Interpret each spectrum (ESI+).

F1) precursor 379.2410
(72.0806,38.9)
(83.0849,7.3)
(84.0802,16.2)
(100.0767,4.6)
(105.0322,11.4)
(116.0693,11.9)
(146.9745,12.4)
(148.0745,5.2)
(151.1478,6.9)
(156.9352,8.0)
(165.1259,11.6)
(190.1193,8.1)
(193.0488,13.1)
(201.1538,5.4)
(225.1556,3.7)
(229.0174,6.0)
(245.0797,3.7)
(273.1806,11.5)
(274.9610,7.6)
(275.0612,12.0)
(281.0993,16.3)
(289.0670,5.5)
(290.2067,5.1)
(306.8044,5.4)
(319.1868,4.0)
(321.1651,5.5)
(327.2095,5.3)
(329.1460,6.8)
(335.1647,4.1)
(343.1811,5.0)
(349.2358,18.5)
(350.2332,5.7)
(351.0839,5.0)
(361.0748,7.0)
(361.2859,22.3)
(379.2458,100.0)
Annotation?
Fragments with one fitting formula: 151.1478 C11H19+, 84.0802 C5H10N+, 83.0849 C6H11+, 72.0806 C4H10N+. No confident formula. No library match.

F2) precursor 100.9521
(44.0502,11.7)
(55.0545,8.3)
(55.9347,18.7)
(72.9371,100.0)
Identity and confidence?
No confident formula. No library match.

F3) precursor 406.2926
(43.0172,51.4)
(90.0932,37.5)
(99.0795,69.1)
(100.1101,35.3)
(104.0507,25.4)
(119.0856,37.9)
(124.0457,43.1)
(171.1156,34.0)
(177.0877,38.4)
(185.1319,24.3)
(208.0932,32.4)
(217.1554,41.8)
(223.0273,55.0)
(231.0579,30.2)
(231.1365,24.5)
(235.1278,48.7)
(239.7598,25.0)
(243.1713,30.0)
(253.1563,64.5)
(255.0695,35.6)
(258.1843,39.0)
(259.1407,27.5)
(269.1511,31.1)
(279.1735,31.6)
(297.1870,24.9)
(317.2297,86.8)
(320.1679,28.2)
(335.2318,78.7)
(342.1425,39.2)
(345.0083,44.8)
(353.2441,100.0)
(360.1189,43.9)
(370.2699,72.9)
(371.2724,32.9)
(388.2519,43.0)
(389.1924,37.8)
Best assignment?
Fragments with one fitting formula: 119.0856 C9H11+, 43.0172 C2H3O+. No confident formula. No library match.

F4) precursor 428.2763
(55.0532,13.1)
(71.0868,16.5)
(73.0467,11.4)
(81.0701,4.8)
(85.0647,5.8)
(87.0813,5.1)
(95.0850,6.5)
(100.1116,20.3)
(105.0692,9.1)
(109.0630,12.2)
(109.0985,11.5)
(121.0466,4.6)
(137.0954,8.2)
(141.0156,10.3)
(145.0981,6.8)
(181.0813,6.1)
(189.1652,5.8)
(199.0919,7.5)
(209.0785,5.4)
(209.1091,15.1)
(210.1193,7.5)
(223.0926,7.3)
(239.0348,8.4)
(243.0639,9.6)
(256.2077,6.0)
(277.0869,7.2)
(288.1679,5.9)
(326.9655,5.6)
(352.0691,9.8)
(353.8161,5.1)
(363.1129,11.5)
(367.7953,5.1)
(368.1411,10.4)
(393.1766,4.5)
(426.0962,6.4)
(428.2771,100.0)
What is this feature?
Fragments with one fitting formula: 105.0692 C8H9+, 100.1116 C6H14N+, 95.0850 C7H11+, 85.0647 C5H9O+, 81.0701 C6H9+. No confident formula. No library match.

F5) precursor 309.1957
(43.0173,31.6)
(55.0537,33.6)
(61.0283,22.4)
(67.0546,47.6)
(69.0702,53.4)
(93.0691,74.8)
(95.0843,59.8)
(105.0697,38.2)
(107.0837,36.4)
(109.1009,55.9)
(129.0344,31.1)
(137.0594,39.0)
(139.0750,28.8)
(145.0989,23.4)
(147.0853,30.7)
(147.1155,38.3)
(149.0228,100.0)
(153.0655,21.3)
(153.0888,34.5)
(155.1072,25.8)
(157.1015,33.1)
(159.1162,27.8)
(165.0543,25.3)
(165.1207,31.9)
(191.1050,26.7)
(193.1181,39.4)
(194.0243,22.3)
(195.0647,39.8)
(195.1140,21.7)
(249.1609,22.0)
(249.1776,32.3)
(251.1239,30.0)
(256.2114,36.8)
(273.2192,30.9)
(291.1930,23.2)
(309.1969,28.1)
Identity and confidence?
Mass differences fit HCl to 273.2192. Fragments with one fitting formula: 159.1162 C12H15+, 157.1015 C12H13+, 109.1009 C8H13+, 105.0697 C8H9+, 93.0691 C7H9+, 69.0702 C5H9+, 67.0546 C5H7+, 61.0283 C2H5O2+, 55.0537 C4H7+, 43.0173 C2H3O+. No confident formula. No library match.

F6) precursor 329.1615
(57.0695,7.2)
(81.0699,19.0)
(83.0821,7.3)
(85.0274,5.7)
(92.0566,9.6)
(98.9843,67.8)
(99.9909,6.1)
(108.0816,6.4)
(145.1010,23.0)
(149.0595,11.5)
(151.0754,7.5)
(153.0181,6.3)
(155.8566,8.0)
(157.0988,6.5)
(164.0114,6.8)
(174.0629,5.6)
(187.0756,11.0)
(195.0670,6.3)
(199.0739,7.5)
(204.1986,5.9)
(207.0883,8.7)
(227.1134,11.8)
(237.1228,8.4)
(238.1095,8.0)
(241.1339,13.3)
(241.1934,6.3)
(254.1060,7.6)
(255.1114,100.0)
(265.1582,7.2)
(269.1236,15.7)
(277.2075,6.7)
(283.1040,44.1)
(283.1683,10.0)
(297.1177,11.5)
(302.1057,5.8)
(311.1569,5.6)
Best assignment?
Fragments with one fitting formula: 145.1010 C11H13+, 81.0699 C6H9+, 57.0695 C4H9+. No confident formula. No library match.

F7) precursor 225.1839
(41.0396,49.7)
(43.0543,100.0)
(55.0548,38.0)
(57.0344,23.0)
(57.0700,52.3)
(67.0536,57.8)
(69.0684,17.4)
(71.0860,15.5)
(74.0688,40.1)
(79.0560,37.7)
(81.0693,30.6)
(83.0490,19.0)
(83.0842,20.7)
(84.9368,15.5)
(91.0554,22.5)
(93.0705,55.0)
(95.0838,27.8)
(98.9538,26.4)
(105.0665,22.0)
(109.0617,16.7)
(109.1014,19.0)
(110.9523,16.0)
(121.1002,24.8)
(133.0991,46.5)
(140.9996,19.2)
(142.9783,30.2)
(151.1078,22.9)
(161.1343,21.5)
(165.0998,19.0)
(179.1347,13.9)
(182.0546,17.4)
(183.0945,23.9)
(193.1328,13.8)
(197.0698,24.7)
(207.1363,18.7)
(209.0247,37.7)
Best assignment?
Composition C14H25O2+; not identified further. Some main peaks are unassigned, so the spectrum may be mixed.

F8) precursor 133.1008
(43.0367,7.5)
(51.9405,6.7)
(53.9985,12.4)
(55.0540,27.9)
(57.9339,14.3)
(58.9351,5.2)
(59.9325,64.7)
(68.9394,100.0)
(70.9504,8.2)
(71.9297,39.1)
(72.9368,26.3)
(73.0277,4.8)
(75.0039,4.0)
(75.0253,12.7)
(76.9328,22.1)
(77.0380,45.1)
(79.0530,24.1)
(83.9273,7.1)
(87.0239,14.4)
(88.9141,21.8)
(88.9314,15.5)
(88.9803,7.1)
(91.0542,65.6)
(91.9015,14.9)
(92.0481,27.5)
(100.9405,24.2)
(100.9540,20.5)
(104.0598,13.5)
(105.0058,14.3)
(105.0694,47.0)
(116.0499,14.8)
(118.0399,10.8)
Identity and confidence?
Composition C10H13+; not identified further. Some main peaks are unassigned, so the spectrum may be mixed.

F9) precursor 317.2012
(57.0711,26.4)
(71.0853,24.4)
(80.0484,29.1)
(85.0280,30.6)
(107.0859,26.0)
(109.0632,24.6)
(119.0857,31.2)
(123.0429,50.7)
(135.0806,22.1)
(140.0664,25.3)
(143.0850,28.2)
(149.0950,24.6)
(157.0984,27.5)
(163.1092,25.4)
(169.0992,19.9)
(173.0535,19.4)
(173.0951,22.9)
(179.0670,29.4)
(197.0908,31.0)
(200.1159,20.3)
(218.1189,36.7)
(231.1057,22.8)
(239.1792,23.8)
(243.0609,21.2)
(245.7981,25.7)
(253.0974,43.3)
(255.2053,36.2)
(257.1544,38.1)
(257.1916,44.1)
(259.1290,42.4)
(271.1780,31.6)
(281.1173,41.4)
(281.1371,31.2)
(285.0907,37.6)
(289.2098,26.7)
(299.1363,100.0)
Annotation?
Fragments with one fitting formula: 143.0850 C11H11+, 119.0857 C9H11+, 107.0859 C8H11+, 85.0280 C4H5O2+, 71.0853 C5H11+. No confident formula. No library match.

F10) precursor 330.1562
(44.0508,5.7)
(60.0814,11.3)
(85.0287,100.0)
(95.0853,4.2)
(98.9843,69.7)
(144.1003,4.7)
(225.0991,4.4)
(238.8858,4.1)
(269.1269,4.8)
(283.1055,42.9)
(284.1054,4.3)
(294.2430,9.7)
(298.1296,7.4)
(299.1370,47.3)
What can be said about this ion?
Fragments with one fitting formula: 85.0287 C4H5O2+, 60.0814 C3H10N+. No confident formula. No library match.

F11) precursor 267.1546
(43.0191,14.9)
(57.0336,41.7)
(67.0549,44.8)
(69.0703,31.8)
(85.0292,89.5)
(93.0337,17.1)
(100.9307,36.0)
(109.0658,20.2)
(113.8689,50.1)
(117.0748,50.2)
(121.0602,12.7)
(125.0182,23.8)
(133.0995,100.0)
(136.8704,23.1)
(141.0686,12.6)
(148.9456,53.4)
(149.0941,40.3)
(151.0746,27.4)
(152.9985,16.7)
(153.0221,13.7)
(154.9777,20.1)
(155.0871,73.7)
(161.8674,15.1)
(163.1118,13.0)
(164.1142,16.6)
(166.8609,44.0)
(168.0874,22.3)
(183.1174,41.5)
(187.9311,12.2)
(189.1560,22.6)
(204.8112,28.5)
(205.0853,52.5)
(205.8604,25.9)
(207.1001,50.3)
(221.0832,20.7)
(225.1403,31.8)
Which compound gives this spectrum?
Fragments with one fitting formula: 93.0337 C6H5O+, 69.0703 C5H9+, 67.0549 C5H7+, 57.0336 C3H5O+. No confident formula. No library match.

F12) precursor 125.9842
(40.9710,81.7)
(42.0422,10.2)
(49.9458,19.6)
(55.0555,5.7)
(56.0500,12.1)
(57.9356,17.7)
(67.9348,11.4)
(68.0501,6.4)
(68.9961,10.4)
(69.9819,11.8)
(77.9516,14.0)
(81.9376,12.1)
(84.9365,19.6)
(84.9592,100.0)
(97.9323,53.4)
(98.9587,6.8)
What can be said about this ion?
Likely inorganic or metal-containing ion.

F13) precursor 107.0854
(41.0382,19.9) = C3H5+ (loss of C5H6)
(46.9679,24.0)
(51.0224,18.1) = C4H3+ (loss of C4H8)
(55.0190,8.2)
(61.9275,6.6)
(62.9808,22.3)
(65.0372,7.5)
(67.0541,17.3) = C5H7+ (loss of C3H4)
(73.9393,7.1)
(75.0016,9.3)
(77.0379,79.1) = C6H5+ (loss of C2H6)
(79.0540,37.8) = C6H7+ (loss of C2H4)
(91.0550,100.0) = C7H7+ (loss of CH4)
(105.0688,24.6)
Which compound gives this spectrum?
Tentative composition C8H11+. This spectrum alone may not be enough to confirm it.

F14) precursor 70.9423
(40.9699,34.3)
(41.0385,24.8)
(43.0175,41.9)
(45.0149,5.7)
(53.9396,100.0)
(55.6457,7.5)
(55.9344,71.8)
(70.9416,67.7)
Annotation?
Likely inorganic or metal-containing ion.

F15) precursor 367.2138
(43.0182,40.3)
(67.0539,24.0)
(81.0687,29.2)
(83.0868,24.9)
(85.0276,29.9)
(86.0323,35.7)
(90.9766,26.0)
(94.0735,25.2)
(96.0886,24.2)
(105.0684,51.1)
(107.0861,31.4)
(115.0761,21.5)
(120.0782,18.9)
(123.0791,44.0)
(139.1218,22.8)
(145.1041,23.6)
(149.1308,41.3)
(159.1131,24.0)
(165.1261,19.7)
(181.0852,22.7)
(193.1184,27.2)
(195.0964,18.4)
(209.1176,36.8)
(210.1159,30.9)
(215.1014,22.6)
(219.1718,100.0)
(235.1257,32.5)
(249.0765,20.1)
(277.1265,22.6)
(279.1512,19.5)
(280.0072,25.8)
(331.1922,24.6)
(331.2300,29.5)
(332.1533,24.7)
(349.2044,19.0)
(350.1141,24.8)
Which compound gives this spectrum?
Mass differences fit H2O to 349.2044, 2 H2O to 331.1922. Fragments with one fitting formula: 107.0861 C8H11+, 85.0276 C4H5O2+, 67.0539 C5H7+, 43.0182 C2H3O+. No confident formula. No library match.

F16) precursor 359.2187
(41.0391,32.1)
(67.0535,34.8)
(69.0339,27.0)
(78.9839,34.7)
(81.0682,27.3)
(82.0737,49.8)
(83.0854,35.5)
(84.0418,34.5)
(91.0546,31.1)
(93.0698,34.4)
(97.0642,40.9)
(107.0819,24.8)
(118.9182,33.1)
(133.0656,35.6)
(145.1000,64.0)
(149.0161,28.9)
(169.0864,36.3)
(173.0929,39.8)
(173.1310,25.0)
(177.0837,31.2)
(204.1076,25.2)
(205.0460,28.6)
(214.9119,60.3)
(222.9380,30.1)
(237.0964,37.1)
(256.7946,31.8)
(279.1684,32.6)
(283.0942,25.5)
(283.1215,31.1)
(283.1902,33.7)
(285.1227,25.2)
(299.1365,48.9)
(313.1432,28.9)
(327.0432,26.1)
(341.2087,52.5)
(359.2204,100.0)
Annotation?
Likely formula C20H32O4 ([M+Na]+, ion C20H32NaO4+).

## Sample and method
Organism or sample type: Homo sapiens
Mass spectrometer: 6545 Q-TOF LC/MS
Study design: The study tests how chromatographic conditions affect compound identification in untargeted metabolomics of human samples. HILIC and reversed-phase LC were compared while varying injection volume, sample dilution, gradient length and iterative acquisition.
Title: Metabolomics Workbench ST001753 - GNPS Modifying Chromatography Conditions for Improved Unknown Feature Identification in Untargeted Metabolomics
